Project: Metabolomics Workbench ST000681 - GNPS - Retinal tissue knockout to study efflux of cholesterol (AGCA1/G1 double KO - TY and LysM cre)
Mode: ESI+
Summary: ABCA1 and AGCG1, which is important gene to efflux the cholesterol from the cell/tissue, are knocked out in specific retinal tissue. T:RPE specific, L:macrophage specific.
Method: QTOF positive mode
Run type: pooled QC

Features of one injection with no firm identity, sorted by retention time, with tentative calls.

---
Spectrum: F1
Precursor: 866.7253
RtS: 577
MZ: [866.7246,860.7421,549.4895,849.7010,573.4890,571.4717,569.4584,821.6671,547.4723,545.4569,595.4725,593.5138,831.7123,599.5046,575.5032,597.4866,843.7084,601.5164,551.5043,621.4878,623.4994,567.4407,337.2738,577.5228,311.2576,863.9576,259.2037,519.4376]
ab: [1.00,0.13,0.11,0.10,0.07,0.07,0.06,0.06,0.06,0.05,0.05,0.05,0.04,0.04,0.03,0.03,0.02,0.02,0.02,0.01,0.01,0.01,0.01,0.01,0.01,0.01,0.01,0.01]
assignment: ["C55H96NO6+ precursor",null,null,"C55H93O6+ (NH3 lost)","C37H65O4+","C37H63O4+","C37H61O4+","C53H89O6+ (C2H7N lost)","C35H63O4+","C35H61O4+","C39H63O4+","C37H69O5+",null,"C39H67O4+","C37H67O4+","C39H65O4+",null,"C39H69O4+","C35H67O4+","C41H65O4+","C41H67O4+","C37H59O4+","C21H37O3+",null,"C19H35O3+",null,"C18H27O+","C33H59O4+"]
-> Ion formula C55H96NO6+; adduct and structure open. Class: Glycerolipids.

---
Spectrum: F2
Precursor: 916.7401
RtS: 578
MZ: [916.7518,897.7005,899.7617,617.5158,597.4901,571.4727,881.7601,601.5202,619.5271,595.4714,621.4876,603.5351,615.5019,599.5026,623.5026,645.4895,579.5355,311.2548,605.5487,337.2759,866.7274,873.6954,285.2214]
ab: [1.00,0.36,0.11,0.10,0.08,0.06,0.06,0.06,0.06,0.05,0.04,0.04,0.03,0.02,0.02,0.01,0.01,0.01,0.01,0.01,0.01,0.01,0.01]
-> Tentative composition C59H98NO6+.

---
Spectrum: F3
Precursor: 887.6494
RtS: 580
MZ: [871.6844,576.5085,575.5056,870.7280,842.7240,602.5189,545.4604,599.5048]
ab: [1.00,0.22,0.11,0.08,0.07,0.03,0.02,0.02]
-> Tentative composition C55H92KO6+. This ion alone may not settle the call. Much of the strong signal is not assigned to this ion.

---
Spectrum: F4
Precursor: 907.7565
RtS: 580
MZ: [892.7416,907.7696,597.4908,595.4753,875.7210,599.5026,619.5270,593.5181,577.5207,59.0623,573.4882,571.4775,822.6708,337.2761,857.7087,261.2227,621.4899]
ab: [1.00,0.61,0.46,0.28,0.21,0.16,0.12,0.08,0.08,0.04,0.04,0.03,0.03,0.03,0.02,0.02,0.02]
assignment: [null,null,"C39H65O4+","C39H63O4+","C56H95N2O5+ (CH4O lost)",null,"C39H71O5+",null,null,null,null,null,null,null,null,null,null]
-> Tentative composition C57H99N2O6+. This ion alone may not settle the call.

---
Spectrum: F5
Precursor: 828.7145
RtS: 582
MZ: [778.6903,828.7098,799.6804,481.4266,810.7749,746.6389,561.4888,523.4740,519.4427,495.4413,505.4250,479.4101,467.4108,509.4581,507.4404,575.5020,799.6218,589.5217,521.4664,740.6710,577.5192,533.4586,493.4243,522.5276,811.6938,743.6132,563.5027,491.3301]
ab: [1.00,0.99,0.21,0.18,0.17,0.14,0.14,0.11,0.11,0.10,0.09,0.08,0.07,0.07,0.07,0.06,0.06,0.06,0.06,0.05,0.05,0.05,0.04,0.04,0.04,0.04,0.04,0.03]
assignment: ["C48H92NO6+ (C4H2 lost)","C52H94NO6+ precursor","C51H91O6+ (CH3N lost)","C30H57O4+",null,"C50H84NO3+ (C2H10O3 lost)","C36H65O4+",null,"C33H59O4+","C31H59O4+","C32H57O4+","C30H55O4+","C29H55O4+",null,"C32H59O4+","C37H67O4+",null,"C38H69O4+",null,null,"C37H69O4+","C34H61O4+","C31H57O4+","C34H68NO2+",null,null,null,null]
-> Tentative composition C52H94NO6+.

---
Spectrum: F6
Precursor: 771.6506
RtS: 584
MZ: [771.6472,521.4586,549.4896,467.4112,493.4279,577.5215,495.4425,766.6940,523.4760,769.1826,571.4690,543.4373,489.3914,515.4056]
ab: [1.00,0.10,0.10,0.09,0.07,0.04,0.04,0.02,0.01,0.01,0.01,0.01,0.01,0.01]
assignment: ["C47H88NaO6+ precursor","C33H61O4+","C35H65O4+","C29H55O4+","C31H57O4+","C37H69O4+ (C10H19NaO2 lost)","C31H59O4+",null,null,null,"C35H64NaO4+","C33H60NaO4+",null,"C31H56NaO4+"]
-> Tentative composition C47H88NaO6+.

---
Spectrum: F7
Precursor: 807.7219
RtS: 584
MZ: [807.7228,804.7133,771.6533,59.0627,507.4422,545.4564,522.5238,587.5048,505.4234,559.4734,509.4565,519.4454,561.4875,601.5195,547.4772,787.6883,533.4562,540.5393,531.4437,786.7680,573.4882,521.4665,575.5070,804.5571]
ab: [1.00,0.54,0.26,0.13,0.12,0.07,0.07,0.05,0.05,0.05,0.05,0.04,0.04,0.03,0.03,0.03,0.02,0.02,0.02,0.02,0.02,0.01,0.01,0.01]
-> Ion formula C49H95N2O6+; adduct and structure open. This ion alone may not settle the call.

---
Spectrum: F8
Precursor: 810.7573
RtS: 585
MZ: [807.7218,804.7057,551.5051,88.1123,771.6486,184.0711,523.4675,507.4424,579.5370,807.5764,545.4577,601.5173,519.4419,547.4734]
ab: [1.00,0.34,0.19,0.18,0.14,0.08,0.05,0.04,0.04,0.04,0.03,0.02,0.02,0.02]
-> Tentative composition C50H100NO6+.

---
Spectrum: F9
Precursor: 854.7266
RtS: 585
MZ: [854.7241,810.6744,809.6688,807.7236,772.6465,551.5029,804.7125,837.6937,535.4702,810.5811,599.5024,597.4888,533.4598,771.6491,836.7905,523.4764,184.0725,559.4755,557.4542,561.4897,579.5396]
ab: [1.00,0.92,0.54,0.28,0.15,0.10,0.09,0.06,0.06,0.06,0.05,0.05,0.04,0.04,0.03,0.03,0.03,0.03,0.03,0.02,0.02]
assignment: ["C54H96NO6+ precursor",null,"C52H89O6+ (C2H7N lost)",null,"C48H86NO6+ (C6H10 lost)","C35H67O4+","C50H94NO6+ (C4H2 lost)","C54H93O6+ (NH3 lost)","C34H63O4+",null,"C39H67O4+","C39H65O4+",null,"C49H87O6+ (C5H9N lost)",null,null,null,null,null,null,null]
-> Tentative composition C54H96NO6+.

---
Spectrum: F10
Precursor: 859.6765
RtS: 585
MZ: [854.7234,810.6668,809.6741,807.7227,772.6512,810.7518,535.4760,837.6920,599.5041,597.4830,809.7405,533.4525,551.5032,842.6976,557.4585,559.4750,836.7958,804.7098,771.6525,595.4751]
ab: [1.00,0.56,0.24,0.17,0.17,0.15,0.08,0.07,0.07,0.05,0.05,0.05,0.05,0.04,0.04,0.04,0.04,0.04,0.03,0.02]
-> Tentative composition C54H92NaO6+. This ion alone may not settle the call.

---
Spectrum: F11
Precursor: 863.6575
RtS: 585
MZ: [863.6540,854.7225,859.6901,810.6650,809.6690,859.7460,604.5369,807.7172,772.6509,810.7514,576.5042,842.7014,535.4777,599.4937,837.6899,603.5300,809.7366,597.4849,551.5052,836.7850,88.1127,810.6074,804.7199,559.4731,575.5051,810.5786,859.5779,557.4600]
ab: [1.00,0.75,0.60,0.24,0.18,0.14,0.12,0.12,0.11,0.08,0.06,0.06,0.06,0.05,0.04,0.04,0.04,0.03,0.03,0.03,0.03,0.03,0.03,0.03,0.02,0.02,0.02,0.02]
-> Tentative composition C53H92KO6+. This ion alone may not settle the call. Much of the strong signal is not assigned to this ion.

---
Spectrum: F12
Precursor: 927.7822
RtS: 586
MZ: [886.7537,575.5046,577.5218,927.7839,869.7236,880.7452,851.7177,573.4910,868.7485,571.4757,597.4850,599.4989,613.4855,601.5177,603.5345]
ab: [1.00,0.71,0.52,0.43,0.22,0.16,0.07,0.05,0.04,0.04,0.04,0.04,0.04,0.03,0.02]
assignment: ["C55H100NO7+ (C2H3N lost)","C37H67O4+",null,"C57H103N2O7+ precursor","C55H97O7+ (C2H6N2 lost)",null,null,"C37H65O4+",null,"C37H63O4+",null,null,null,null,null]
-> Tentative composition C57H103N2O7+. This ion alone may not settle the call.

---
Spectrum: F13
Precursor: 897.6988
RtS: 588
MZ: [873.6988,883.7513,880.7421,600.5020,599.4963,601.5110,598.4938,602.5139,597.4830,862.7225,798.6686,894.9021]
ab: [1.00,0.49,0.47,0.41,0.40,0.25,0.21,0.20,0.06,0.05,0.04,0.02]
assignment: [null,null,null,null,"C37H68NaO4+","C37H70NaO4+",null,null,null,null,null,null]
-> Likely formula C57H94O6 ([M+Na]+, ion C57H94NaO6+). A better scan would help confirm this.

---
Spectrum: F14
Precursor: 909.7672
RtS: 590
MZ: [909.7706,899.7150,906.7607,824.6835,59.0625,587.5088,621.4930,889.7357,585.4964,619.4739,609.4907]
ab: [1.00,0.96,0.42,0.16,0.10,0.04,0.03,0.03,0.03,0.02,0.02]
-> Tentative composition C57H101N2O6+. This ion alone may not settle the call. Much of the strong signal is not assigned to this ion.

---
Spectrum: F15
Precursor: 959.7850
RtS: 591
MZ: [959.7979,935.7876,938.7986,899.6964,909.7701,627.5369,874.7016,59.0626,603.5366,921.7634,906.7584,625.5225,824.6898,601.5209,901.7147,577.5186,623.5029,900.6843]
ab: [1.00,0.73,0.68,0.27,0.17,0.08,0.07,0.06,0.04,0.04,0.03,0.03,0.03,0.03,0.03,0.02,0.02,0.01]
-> Ion formula C61H103N2O6+; adduct and structure open. This ion alone may not settle the call.

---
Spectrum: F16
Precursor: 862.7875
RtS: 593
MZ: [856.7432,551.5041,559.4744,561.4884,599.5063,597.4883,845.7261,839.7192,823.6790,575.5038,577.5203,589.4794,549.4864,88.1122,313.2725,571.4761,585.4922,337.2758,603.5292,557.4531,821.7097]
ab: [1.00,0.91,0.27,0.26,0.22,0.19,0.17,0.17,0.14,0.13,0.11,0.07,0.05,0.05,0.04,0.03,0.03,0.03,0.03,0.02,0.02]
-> Ion formula C54H104NO6+; adduct and structure open.

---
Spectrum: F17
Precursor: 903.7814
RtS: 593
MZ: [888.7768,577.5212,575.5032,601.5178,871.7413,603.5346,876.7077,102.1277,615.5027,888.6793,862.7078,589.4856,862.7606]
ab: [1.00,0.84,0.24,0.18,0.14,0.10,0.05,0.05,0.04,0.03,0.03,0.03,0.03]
assignment: [null,"C37H69O4+","C37H67O4+","C39H69O4+",null,"C39H71O4+",null,null,null,null,null,null,null]
-> Tentative composition C60H103O5+.

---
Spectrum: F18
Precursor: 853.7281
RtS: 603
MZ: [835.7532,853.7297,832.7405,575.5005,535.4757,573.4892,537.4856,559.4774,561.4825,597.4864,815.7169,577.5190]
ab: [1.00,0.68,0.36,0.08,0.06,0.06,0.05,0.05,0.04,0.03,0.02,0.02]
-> Tentative composition C55H97O6+. This ion alone may not settle the call. Much of the strong signal is not assigned to this ion.

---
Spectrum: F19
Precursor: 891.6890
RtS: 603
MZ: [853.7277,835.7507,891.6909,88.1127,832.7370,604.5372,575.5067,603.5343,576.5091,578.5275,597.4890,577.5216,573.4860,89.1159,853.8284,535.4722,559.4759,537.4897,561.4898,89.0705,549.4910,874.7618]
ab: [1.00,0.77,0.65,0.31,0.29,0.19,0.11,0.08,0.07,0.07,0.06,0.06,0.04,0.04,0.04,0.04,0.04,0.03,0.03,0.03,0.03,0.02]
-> Tentative composition C55H96KO6+. This ion alone may not settle the call. Much of the strong signal is not assigned to this ion.
